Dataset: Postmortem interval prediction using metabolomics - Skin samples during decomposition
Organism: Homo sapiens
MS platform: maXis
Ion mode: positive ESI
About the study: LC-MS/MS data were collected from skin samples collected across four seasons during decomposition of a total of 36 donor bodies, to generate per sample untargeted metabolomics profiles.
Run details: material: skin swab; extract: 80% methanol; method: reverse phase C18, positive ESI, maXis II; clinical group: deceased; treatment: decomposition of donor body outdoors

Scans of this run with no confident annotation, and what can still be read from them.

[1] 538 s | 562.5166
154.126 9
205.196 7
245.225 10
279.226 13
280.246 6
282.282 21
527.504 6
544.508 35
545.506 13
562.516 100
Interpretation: Mass differences fit H2O to 544.508. Best ion formula, uncertain: C36H68NO3+.

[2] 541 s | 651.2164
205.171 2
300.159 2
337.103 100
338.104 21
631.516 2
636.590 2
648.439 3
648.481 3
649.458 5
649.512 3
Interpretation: The ion is C36H36NaO10+. This scan alone may not settle the call.

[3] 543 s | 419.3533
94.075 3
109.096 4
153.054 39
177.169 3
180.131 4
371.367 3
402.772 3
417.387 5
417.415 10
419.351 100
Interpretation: C27H47O3+; most likely C27H46O3 as [M+H]+. No structure assigned. This scan alone may not settle the call.
Candidates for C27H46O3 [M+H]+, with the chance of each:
- CCCCCCCCCCCCCCCCCCCCC1=CC(=O)C=C(OC)C1=O (in silico), p=7%
- COc1c(O)cc(O)cc1CCC(C)CCCC(C)CCCC(C)CCC=C(C)C, p=3%
- none of these, p=90%
